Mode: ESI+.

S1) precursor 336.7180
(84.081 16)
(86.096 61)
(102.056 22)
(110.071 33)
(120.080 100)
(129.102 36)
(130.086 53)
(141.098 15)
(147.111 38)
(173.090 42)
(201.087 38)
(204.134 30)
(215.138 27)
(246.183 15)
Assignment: Small ions: 129.102 C6H13N2O+, 86.096 C5H12N+, 84.081 C5H10N+. Possible markers: 86.096 (leucine or isoleucine immonium), 84.081 (lysine or pipecolate immonium). Retention 168 s.

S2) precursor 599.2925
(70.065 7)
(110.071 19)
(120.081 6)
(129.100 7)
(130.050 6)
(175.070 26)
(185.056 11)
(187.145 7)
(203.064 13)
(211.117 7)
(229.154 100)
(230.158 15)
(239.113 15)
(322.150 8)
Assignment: Small ions: 70.065 C4H8N+. Retention 188 s.

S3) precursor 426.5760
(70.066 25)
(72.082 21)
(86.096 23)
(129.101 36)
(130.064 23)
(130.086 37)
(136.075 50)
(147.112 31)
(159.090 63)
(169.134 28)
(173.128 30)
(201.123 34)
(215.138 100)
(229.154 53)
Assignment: Small ions: 173.128 C8H17N2O2+, 147.112 C6H15N2O2+, 136.075 C8H10NO+, 130.086 C6H12NO2+, 130.064 C9H8N+, 86.096 C5H12N+. Possible markers: 136.075 (tyrosine immonium), 130.064 (indole methylene), 86.096 (leucine or isoleucine immonium). Retention 176 s.

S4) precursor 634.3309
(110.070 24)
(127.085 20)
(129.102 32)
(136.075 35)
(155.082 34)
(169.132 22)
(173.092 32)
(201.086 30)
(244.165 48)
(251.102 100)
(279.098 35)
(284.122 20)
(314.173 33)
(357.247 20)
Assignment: Small ions: 136.075 C8H10NO+, 129.102 C6H13N2O+, 110.070 C5H8N3+. Possible markers: 136.075 (tyrosine immonium), 110.070 (histidine immonium). Retention 192 s.

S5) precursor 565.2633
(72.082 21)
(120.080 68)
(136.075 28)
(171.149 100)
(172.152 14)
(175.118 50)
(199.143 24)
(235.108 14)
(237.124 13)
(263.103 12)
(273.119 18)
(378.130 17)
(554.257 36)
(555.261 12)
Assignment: Small ions: 171.149 C9H19N2O+, 136.075 C8H10NO+. Possible markers: 136.075 (tyrosine immonium). Retention 180 s.

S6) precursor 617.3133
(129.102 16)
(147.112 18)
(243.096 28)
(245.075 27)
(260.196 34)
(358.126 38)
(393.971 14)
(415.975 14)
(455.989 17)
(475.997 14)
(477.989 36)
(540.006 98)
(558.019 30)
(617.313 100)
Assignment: Small ions: 147.112 C6H15N2O2+, 129.102 C6H13N2O+. Retention 133 s.

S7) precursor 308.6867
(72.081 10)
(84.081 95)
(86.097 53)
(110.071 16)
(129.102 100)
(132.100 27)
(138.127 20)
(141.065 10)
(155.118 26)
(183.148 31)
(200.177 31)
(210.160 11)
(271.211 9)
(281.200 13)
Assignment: Small ions: 84.081 C5H10N+, 72.081 C4H10N+. Possible markers: 84.081 (lysine or pipecolate immonium). Retention 144 s.

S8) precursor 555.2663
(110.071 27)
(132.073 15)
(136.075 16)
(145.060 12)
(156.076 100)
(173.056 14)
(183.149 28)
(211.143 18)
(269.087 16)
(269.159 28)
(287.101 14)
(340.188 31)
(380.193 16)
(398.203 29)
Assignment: Small ions: 145.060 C5H9N2O3+, 136.075 C8H10NO+. Possible markers: 136.075 (tyrosine immonium). Retention 174 s.

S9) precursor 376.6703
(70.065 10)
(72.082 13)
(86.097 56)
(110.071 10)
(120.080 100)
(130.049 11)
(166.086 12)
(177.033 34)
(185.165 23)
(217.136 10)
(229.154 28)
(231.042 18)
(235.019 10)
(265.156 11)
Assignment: Small ions: 130.049 C5H8NO3+, 70.065 C4H8N+. Retention 203 s.

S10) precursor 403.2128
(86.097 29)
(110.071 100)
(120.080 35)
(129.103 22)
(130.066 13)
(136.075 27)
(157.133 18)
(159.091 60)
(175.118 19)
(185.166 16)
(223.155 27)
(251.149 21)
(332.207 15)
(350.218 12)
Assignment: Small ions: 159.091 C10H11N2+, 136.075 C8H10NO+. Possible markers: 159.091 (tryptophan immonium), 136.075 (tyrosine immonium). Formula candidates: C24H27N4O2+, score 0.10. Retention 166 s.

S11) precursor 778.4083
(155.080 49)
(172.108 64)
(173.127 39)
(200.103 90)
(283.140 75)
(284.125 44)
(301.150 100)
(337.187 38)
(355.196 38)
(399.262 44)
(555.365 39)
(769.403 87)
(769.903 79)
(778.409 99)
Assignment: Unknown. Retention 201 s.

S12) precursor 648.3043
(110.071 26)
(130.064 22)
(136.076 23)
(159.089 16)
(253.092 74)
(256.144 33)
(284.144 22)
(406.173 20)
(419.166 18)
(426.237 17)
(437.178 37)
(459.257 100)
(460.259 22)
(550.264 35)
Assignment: Small ions: 136.076 C8H10NO+, 130.064 C9H8N+. Possible markers: 136.076 (tyrosine immonium), 130.064 (indole methylene). Retention 193 s.

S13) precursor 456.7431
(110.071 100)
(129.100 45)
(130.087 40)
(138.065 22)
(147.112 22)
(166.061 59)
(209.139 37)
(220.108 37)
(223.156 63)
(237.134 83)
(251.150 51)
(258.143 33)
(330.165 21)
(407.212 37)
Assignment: Small ions: 147.112 C6H15N2O2+, 138.065 C6H8N3O+. Retention 74 s.

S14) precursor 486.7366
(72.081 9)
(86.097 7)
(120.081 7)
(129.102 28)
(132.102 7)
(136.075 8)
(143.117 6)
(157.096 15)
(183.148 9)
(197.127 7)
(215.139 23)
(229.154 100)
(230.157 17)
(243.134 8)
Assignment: Small ions: 129.102 C6H13N2O+, 86.097 C5H12N+. Retention 204 s.

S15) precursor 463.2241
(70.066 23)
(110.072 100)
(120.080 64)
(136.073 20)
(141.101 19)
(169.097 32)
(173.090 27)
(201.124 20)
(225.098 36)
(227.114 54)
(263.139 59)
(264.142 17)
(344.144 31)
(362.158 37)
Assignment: Not annotated. Retention 173 s.

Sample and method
Sample origin: Mus musculus
Acquired on: impact
Study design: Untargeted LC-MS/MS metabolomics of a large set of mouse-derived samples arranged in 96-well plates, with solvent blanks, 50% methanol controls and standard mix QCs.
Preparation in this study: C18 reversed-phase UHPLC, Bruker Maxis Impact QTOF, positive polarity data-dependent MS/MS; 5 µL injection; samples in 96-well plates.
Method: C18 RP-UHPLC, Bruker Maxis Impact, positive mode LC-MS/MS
